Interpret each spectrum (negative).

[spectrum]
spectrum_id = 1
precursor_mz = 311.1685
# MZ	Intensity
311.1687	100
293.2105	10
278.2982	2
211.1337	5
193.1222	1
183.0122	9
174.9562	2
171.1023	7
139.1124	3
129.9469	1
C17H27O3S-; most likely C17H28O3S as [M-H]-. No structure assigned. Class: Benzene and substituted derivatives. RT 4.0 min. Collision energy 30.
Annotated peaks: m/z 139.1124 C9H15O-; m/z 171.1023 C9H15O3-; m/z 183.0122 C8H7O3S-; m/z 211.1337 C12H19O3-; m/z 311.1687 precursor
Structure candidates for C17H28O3S [M-H]-, most likely first: 0.08 4-undecan-2-ylbenzenesulfonic acid, CCCCCCCCCC(C)c1ccc(S(=O)(=O)O)cc1; 0.06 4-undecan-3-ylbenzenesulfonic acid, CCCCCCCCC(CC)c1ccc(S(=O)(=O)O)cc1; 0.86 something else

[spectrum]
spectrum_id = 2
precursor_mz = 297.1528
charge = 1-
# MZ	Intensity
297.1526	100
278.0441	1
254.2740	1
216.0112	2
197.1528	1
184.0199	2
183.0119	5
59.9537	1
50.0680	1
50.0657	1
Reads as metal adduct ion. RT 4.1 min. Collision energy 30.

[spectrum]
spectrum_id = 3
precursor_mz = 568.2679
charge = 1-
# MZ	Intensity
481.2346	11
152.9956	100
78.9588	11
A weak lead: LPS 22:6, C28H44NO9P, [M-H]-. RT 4.2 min. Collision energy 30.
Annotated peaks: m/z 78.9588 O3P-; m/z 152.9956 C3H6O5P-; m/z 481.2346 C25H38O7P-

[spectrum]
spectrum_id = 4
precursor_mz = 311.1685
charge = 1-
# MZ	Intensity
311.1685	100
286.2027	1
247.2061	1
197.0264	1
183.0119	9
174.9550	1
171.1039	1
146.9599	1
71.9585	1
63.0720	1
C17H27O3S-; most likely C17H28O3S as [M-H]-. No structure assigned. Class: Benzene and substituted derivatives. A better scan would help confirm this. RT 4.3 min. Collision energy 30.
Annotated peaks: m/z 183.0119 C8H7O3S-; m/z 247.2061 C17H27O-; m/z 311.1685 precursor
Structure candidates for C17H28O3S [M-H]-, most likely first: 0.11 4-undecan-3-ylbenzenesulfonic acid, CCCCCCCCC(CC)c1ccc(S(=O)(=O)O)cc1; 0.10 4-undecan-6-ylbenzenesulfonic acid, CCCCCC(CCCCC)c1ccc(S(=O)(=O)O)cc1; 0.06 4-undecan-2-ylbenzenesulfonic acid, CCCCCCCCCC(C)c1ccc(S(=O)(=O)O)cc1; 0.04 C11-LAS, CCCCCCC(CCCC)c1ccc(S(=O)(=O)O)cc1; 0.69 something else

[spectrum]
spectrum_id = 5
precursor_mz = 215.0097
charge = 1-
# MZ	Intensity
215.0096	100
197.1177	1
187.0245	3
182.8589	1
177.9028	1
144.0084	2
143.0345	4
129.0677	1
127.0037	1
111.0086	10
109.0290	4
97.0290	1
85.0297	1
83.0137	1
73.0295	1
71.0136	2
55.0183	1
C10H3N2O4-; most likely C10H4N2O4 as [M-H]-. No structure assigned. RT 4.4 min. Collision energy 30.

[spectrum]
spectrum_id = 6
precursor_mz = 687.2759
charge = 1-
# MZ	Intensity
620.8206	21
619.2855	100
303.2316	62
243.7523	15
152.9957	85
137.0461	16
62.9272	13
A weak lead: LPI 20:4, C29H49O12P, [M-H+HCOONa]-. This ion alone may not settle the call. RT 4.5 min. Collision energy 30.
Annotated peaks: m/z 137.0461 C4H9O5-

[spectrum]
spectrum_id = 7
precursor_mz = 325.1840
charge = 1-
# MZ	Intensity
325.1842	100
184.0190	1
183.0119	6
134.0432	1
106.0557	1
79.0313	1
Likely Dodecylbenzenesulfonic acid, CCCCCCCCCCCCc1ccc(S(=O)(=O)O)cc1 or a close isomer (C18H30O3S, [M-H]-). Class: Benzene and substituted derivatives. RT 4.6 min. Collision energy 30.
Annotated peaks: m/z 183.0119 C8H7O3S-; m/z 184.0190 C8H8O3S-•; m/z 325.1842 precursor
Structure candidates for C18H30O3S [M-H]-, most likely first: 0.44 Dodecylbenzenesulfonic acid, CCCCCCCCCCCCc1ccc(S(=O)(=O)O)cc1; 0.12 4-dodecan-3-ylbenzenesulfonic acid, CCCCCCCCCC(CC)c1ccc(S(=O)(=O)O)cc1; 0.44 something else

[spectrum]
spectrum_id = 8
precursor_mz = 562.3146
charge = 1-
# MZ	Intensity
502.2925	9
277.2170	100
Probably LPC 18:3, C26H48NO7P, as [M+HCOO]-. A better scan would help confirm this. RT 4.7 min. Collision energy 30.
Annotated peaks: m/z 277.2170 C18H29O2-; m/z 502.2925 C25H45NO7P-

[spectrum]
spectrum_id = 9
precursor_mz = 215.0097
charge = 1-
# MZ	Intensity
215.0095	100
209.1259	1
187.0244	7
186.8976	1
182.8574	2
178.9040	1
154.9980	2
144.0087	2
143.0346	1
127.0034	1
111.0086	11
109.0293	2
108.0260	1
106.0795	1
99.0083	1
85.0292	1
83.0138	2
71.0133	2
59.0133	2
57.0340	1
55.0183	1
Ion formula probably C10H3N2O4-. RT 4.8 min. Collision energy 30.

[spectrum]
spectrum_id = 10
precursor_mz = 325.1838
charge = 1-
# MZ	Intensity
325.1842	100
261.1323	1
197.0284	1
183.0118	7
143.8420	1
Likely Dodecylbenzenesulfonic acid, CCCCCCCCCCCCc1ccc(S(=O)(=O)O)cc1 or a close isomer (C18H30O3S, [M-H]-). Class: Benzene and substituted derivatives. RT 5.0 min. Collision energy 30.
Annotated peaks: m/z 183.0118 C8H7O3S-; m/z 197.0284 C9H9O3S-; m/z 261.1323 C16H21OS-; m/z 325.1842 precursor
Structure candidates for C18H30O3S [M-H]-, most likely first: 0.44 Dodecylbenzenesulfonic acid, CCCCCCCCCCCCc1ccc(S(=O)(=O)O)cc1; 0.07 4-dodecan-3-ylbenzenesulfonic acid, CCCCCCCCCC(CC)c1ccc(S(=O)(=O)O)cc1; 0.04 2-dodecylbenzenesulfonic acid, CCCCCCCCCCCCc1ccccc1S(=O)(=O)O; 0.45 something else

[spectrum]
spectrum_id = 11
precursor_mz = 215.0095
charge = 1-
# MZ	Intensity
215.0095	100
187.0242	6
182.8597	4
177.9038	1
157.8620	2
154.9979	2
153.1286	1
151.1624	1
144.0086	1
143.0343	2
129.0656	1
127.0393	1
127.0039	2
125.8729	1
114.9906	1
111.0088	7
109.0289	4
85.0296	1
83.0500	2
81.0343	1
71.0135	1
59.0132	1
Ion formula probably C10H3N2O4-. A better scan would help confirm this. RT 5.1 min. Collision energy 30.

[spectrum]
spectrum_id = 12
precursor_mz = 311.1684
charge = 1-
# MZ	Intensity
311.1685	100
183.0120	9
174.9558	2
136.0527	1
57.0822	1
Likely C11-LAS, CCCCCCC(CCCC)c1ccc(S(=O)(=O)O)cc1 or a close isomer (C17H28O3S, [M-H]-). RT 5.2 min. Collision energy 30.
Annotated peaks: m/z 183.0120 C8H7O3S-; m/z 311.1685 precursor
Structure candidates for C17H28O3S [M-H]-, most likely first: 0.35 C11-LAS, CCCCCCC(CCCC)c1ccc(S(=O)(=O)O)cc1; 0.13 4-undecan-3-ylbenzenesulfonic acid, CCCCCCCCC(CC)c1ccc(S(=O)(=O)O)cc1; 0.04 4-undecylbenzenesulfonic acid, CCCCCCCCCCCc1ccc(S(=O)(=O)O)cc1; 0.48 something else

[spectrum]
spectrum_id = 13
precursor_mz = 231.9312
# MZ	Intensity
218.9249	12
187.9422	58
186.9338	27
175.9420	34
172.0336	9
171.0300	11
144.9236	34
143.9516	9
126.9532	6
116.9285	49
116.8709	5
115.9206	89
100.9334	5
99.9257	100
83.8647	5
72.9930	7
Reads as inorganic or metal-containing ion. RT 5.2 min. Collision energy 30.

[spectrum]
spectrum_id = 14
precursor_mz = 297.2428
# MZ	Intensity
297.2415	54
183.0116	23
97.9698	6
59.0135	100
Ion formula probably C18H33O3-. RT 5.3 min. Collision energy 30.
Annotated peaks: m/z 59.0135 C2H3O2-; m/z 297.2415 precursor

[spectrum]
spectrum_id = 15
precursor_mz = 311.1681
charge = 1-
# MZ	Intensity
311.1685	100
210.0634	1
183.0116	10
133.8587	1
[M-H]- of C17H28O3S; a weak lead is C11-LAS, CCCCCCC(CCCC)c1ccc(S(=O)(=O)O)cc1 or something close to it. RT 5.3 min. Collision energy 30.
Annotated peaks: m/z 183.0116 C8H7O3S-; m/z 311.1685 precursor
Structure candidates for C17H28O3S [M-H]-, most likely first: 0.35 C11-LAS, CCCCCCC(CCCC)c1ccc(S(=O)(=O)O)cc1; 0.07 4-undecan-3-ylbenzenesulfonic acid, CCCCCCCCC(CC)c1ccc(S(=O)(=O)O)cc1; 0.58 something else

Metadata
Acquired on: Thermo Q Exactive Orbitrap
Run type: pooled QC
Method: negative mode
This injection: material: Heart; treatment: Control Diet; sample source: Heart
Data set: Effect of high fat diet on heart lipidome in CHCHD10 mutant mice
